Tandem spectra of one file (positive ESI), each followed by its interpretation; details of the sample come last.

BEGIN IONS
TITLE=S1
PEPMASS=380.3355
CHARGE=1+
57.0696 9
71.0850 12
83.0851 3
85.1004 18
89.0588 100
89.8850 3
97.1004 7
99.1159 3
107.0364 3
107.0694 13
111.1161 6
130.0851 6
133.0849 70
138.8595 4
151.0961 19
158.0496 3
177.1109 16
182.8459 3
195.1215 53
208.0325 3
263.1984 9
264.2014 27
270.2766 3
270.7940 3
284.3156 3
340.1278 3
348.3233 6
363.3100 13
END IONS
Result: [M+NH4]+ of C20H42O5; a weak lead is 3,6,9,12-Tetraoxatetracosan-1-ol, CCCCCCCCCCCCOCCOCCOCCOCCO or something close to it. Eluted at 10.9 min.
Candidates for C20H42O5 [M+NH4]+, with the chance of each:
- 0.68 3,6,9,12-Tetraoxatetracosan-1-ol, CCCCCCCCCCCCOCCOCCOCCOCCO
- 0.05 2-[2-[2-[2-(5-methylundecoxy)ethoxy]ethoxy]ethoxy]ethanol, CCCCCCC(C)CCCCOCCOCCOCCOCCO
- 0.27 other
Annotated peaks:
- 57.0696: C4H9+
- 71.0850: C5H11+
- 85.1004: C6H13+
- 97.1004: C7H13+
- 107.0694: C4H11O3+
- 111.1161: C8H15+
- 151.0961: C6H15O4+
- 195.1215: C8H19O5+

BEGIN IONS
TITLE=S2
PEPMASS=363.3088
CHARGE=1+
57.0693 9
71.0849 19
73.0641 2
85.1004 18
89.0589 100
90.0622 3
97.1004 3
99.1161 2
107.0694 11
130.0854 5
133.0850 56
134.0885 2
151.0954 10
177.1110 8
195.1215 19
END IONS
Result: [M+H]+ of C20H42O5; a weak lead is 3,6,9,12-Tetraoxatetracosan-1-ol, CCCCCCCCCCCCOCCOCCOCCOCCO or something close to it. Likely class: Organooxygen compounds. Eluted at 11.0 min.
Candidates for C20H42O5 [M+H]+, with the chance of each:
- 0.66 3,6,9,12-Tetraoxatetracosan-1-ol, CCCCCCCCCCCCOCCOCCOCCOCCO
- 0.34 other
Annotated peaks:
- 57.0693: C4H9+
- 71.0849: C5H11+
- 85.1004: C6H13+
- 107.0694: C4H11O3+
- 151.0954: C6H15O4+
- 195.1215: C8H19O5+

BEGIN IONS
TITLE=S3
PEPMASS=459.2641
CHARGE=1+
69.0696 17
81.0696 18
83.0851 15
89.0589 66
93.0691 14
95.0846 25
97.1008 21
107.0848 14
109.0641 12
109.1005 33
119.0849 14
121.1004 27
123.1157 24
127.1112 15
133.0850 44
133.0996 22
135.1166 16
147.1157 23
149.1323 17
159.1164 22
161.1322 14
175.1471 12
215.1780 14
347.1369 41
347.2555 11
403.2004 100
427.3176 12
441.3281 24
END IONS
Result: Precursor loses C4H8 to 403.2004. By mass alone: 147.1157 C11H15+, 133.0850 C6H13O3+, 127.1112 C8H15O+, 123.1157 C9H15+, 121.1004 C9H13+, 119.0849 C9H11+, 109.1005 C8H13+, 109.0641 C7H9O+, 107.0848 C8H11+, 97.1008 C7H13+, 95.0846 C7H11+, 93.0691 C7H9+, 89.0589 C4H9O2+, 83.0851 C6H11+, 81.0696 C6H9+, 69.0696 C5H9+. Formula: undetermined. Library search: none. Eluted at 10.9 min.

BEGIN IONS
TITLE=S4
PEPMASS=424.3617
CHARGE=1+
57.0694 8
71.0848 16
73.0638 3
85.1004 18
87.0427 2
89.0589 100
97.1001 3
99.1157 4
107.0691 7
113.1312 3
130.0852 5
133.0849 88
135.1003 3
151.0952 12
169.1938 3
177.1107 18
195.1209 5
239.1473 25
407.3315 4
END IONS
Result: [M+NH4]+ of C22H46O6; a weak lead is Laureth-5, CCCCCCCCCCCCOCCOCCOCCOCCOCCO or something close to it. Likely class: Organooxygen compounds. Eluted at 11.0 min.
Candidates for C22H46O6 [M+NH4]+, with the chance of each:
- 0.68 Laureth-5, CCCCCCCCCCCCOCCOCCOCCOCCOCCO
- 0.07 CCCCCC(C)CCCCCOCCOCCOCCOCCOCCO
- 0.06 CCCCCCCCC(C)CCOCCOCCOCCOCCOCCO
- 0.03 CCCCCCC(C)CCCCOCCOCCOCCOCCOCCO
- 0.16 other
Annotated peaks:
- 57.0694: C4H9+
- 71.0848: C5H11+
- 85.1004: C6H13+
- 107.0691: C4H11O3+
- 151.0952: C6H15O4+
- 195.1209: C8H19O5+
- 239.1473: C10H23O6+

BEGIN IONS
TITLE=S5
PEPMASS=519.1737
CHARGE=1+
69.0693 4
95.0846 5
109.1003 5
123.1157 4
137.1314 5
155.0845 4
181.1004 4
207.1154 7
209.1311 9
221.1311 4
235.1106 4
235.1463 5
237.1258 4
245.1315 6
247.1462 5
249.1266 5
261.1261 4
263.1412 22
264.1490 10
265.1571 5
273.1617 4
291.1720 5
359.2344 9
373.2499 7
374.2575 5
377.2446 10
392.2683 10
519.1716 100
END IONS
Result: By mass alone: 155.0845 C12H11+, 137.1314 C10H17+, 123.1157 C9H15+, 109.1003 C8H13+, 95.0846 C7H11+, 69.0693 C5H9+. Formula: undetermined. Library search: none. Eluted at 10.9 min.

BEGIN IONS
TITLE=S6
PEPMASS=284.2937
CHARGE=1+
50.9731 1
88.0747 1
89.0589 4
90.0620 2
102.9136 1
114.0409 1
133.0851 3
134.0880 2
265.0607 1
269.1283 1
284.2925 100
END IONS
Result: Composition C18H38NO+; not identified further. A better scan would help confirm this. Eluted at 11.0 min.

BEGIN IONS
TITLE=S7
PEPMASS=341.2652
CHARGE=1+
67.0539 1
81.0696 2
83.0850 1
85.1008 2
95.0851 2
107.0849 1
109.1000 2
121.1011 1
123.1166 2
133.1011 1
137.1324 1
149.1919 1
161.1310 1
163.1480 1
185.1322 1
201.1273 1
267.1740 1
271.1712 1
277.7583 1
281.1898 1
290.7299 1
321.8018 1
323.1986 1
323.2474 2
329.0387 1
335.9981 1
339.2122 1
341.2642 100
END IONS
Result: [M+Na]+ of C18H38O4; probably Triethylene Glycol Monododecyl Ether, CCCCCCCCCCCCOCCOCCOCCO or a near isomer. This ion alone may not settle the call. Eluted at 10.9 min.
Annotated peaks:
- 67.0539: C5H7+
- 81.0696: C6H9+
- 83.0850: C6H11+
- 85.1008: C6H13+
- 95.0851: C7H11+
- 107.0849: C8H11+
- 109.1000: C8H13+
- 121.1011: C9H13+
- 123.1166: C9H15+
- 133.1011: C10H13+
- 137.1324: C10H17+
- 161.1310: C12H17+
- 341.2642: precursor

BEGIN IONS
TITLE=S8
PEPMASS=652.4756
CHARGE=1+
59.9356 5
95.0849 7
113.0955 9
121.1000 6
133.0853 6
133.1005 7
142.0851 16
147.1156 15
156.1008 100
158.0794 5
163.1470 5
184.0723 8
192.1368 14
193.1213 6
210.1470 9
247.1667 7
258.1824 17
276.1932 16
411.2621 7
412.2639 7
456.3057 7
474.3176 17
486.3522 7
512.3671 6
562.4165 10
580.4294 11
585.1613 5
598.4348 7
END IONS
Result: Tentative composition C37H66NO8+. Eluted at 10.8 min.
Annotated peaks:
- 95.0849: C7H11+
- 113.0955: C7H13O+
- 121.1000: C9H13+
- 133.1005: C10H13+
- 142.0851: C7H12NO2+
- 147.1156: C11H15+
- 156.1008: C8H14NO2+
- 158.0794: C7H12NO3+
- 163.1470: C12H19+
- 192.1368: C12H18NO+
- 193.1213: C12H17O2+
- 210.1470: C12H20NO2+
- 247.1667: C16H23O2+
- 276.1932: C17H26NO2+
- 580.4294: C34H60O7+•

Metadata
Source given for the study: environmental samples
Mass spectrometer: LTQ Orbitrap Elite
Material: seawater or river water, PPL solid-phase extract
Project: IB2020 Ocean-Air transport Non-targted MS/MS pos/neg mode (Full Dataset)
